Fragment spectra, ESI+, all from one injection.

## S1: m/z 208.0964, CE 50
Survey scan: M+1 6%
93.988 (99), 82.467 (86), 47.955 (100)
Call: The ion is C11H14NO3+. This scan alone may not settle the call. Much of the strong signal is not assigned to this ion. RT 0.8 min.

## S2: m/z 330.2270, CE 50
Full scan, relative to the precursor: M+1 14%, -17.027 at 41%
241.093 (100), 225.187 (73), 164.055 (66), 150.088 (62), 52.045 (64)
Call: Ion formula probably C17H32NO5+. Much of the strong signal is not assigned to this ion. RT 0.8 min.

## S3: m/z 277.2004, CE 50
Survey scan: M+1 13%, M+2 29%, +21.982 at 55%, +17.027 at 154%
220.786 (46), 171.137 (72, C10H19O2+ (C4H10O3 lost)), 102.793 (52), 57.070 (100, C4H9+)
Call: The ion is C14H29O5+. Confidence 0.97. RT 0.8 min.
Possible structures for C14H28O5 [M+H]+ (probability): 2-[2-(2-hydroxyethoxy)ethoxy]ethyl 2-ethylhexanoate, CCCCC(CC)C(=O)OCCOCCOCCO, p=28%; 2-[2-(2-hydroxyethoxy)ethoxy]ethyl octanoate, CCCCCCCC(=O)OCCOCCOCCO, p=7%; 2-[2-(2-hydroxyethoxy)ethoxy]ethyl 6-methylheptanoate, CC(C)CCCCC(=O)OCCOCCOCCO, p=7%; other, p=58%

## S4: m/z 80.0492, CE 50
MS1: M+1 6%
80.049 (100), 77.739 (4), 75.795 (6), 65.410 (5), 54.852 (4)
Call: The ion is C5H6N+. Possibly formed in the source. RT 0.8 min.

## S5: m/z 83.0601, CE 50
83.060 (13, precursor), 42.034 (100, C2H4N+ (C2H3N lost))
Call: The ion is C4H7N2+. This scan alone may not settle the call. Confidence 0.98. RT 0.8 min.

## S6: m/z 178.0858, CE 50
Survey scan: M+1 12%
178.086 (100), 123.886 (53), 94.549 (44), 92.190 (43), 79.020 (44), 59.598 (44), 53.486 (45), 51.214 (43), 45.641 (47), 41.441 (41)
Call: The ion is C10H12NO2+. This scan alone may not settle the call. Much of the strong signal is not assigned to this ion. RT 0.8 min.

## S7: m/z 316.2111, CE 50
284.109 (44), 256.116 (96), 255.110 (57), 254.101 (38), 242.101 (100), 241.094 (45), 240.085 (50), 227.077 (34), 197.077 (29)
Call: The ion is C16H30NO5+. This scan alone may not settle the call. Much of the strong signal is not assigned to this ion. The spectrum may be mixed. RT 0.8 min.

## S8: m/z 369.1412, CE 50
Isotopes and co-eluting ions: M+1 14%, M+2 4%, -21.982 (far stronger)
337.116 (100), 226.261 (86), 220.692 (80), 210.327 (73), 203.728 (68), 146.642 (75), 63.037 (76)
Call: The ion is C18H22N2NaO5+. This ion alone may not settle the call. Much of the strong signal is not assigned to this ion. RT 0.8 min.

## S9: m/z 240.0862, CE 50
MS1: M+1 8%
180.066 (83, C9H10NO3+ (C2H4O2 lost)), 166.050 (100, C8H8NO3+ (C3H6O2 lost)), 120.044 (65, C7H6NO+ (C4H8O4 lost)), 91.089 (37), 90.938 (32), 59.049 (69, C3H7O+ (C8H7NO4 lost)), 57.050 (33), 50.961 (32)
Call: Ion formula probably C11H14NO5+. Confidence 0.73. RT 0.8 min.
Possible structures for C11H13NO5 [M+H]+ (probability): COC(=O)Cc1c(C)[nH]c(C(=O)OC)c1C=O, p=4%; ethyl 2-(4-methoxy-2-nitrophenyl)acetate, CCOC(=O)Cc1ccc(OC)cc1[N+](=O)[O-], p=4%; COC(=O)c1cncc(C(O)C(=O)OC)c1C (in silico), p=3%; other, p=89%

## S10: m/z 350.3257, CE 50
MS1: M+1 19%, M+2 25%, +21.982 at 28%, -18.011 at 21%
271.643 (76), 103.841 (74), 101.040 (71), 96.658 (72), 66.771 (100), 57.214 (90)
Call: The ion is C19H44NO4+. This scan alone may not settle the call. Much of the strong signal is not assigned to this ion. RT 0.8 min.

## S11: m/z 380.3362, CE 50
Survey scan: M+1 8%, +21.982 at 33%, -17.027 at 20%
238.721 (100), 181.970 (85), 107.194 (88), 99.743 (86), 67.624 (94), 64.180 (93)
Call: The ion is C20H46NO5+. This scan alone may not settle the call. Much of the strong signal is not assigned to this ion. RT 0.8 min.

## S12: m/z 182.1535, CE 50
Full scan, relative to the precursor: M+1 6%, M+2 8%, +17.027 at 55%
182.154 (100, precursor), 122.059 (22), 114.091 (70, C6H12NO+ (C5H8 lost)), 103.035 (30)
Call: Ion C11H20NO+, likely [M+H]+ of C11H19NO; structure open. Confidence 0.79. RT 0.9 min.

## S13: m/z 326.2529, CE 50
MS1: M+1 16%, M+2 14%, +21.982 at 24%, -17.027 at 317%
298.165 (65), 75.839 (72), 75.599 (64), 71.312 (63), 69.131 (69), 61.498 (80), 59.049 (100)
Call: The ion is C15H36NO6+. This ion alone may not settle the call. Much of the strong signal is not assigned to this ion. RT 0.9 min.

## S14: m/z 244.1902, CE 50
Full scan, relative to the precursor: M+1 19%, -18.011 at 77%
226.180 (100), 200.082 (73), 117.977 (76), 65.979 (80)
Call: The ion is C13H26NO3+. Much of the strong signal is not assigned to this ion. RT 0.9 min.

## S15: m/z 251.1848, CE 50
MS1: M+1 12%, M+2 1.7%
59.049 (100, C3H7O+ (C9H20O4 lost)), 57.033 (6, C3H5O+ (C9H22O4 lost))
Call: Tentatively Tetrapropylene glycol, CC(O)COC(C)COC(C)COC(C)CO (C12H26O5, [M+H]+). Class: Organooxygen compounds. Confidence 0.53. RT 0.9 min.
Possible structures for C12H26O5 [M+H]+ (probability): Tetrapropylene glycol, CC(O)COC(C)COC(C)COC(C)CO, p=53%; CC(O)COCC(C)OC(C)COCC(C)O, p=7%; 1-[2-[2-(2-hydroxypropoxy)propoxy]propoxy]propan-2-ol, CC(O)COCC(C)OCC(C)OCC(C)O, p=6%; 3-[3-[3-(3-hydroxypropoxy)propoxy]propoxy]propan-1-ol, OCCCOCCCOCCCOCCCO, p=4%; other, p=30%

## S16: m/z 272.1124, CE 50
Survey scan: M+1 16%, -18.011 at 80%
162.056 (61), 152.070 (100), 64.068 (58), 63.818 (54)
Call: The ion is C12H18NO6+. This scan alone may not settle the call. RT 0.9 min.

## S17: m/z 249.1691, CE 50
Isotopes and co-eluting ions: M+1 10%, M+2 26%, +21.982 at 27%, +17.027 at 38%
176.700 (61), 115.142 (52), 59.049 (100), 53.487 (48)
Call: The ion is C12H25O5+. This scan alone may not settle the call. Much of the strong signal is not assigned to this ion. RT 0.9 min.

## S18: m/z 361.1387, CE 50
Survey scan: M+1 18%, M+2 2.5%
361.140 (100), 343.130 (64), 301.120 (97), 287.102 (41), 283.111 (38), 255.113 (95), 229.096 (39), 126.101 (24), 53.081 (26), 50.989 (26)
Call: Ion formula probably C18H21N2O6+. RT 0.9 min.

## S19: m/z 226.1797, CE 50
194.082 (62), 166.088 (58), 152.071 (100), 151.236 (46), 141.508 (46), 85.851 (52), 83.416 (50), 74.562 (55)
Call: The ion is C13H24NO2+. This scan alone may not settle the call. Much of the strong signal is not assigned to this ion. The spectrum may be mixed. RT 0.9 min.

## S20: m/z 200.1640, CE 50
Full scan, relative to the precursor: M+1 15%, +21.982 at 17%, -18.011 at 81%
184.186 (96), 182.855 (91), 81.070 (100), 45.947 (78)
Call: The ion is C11H22NO2+. Much of the strong signal is not assigned to this ion. RT 0.9 min.

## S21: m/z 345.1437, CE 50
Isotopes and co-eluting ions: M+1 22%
295.108 (68, C17H15N2O3+ (CH6O2 lost)), 285.123 (65, C16H17N2O3+ (C2H4O2 lost)), 271.106 (53), 253.097 (67, C15H13N2O2+ (C3H8O3 lost)), 232.186 (43), 225.103 (100, C14H13N2O+ (C4H8O4 lost)), 55.054 (46, C4H7+)
Call: Ion C18H21N2O5+, likely [M+H]+ of C18H20N2O5; structure open. Confidence 0.84. RT 0.9 min.

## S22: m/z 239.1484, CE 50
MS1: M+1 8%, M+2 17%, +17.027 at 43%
201.023 (16), 133.086 (28, C6H13O3+ (C4H10O3 lost)), 98.093 (15), 89.060 (100, C4H9O2+ (C6H14O4 lost))
Call: Tentatively pentaethylene glycol, OCCOCCOCCOCCOCCO (C10H22O6, [M+H]+). Confidence 0.52. RT 0.9 min.
Possible structures for C10H22O6 [M+H]+ (probability): pentaethylene glycol, OCCOCCOCCOCCOCCO, p=52%; other, p=48%

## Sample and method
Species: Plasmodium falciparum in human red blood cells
MS platform: Thermo Orbitrap Exploris 240
Sample metadata: time: 12 h; health: infected; treatment: vehicle (DMSO); material: red blood cells; strain: PfD7-GFP; chromatography: HILIC; Atlantis Premier BEH Z-HILIC (100 x 2.1mm, 1.7um)
Study: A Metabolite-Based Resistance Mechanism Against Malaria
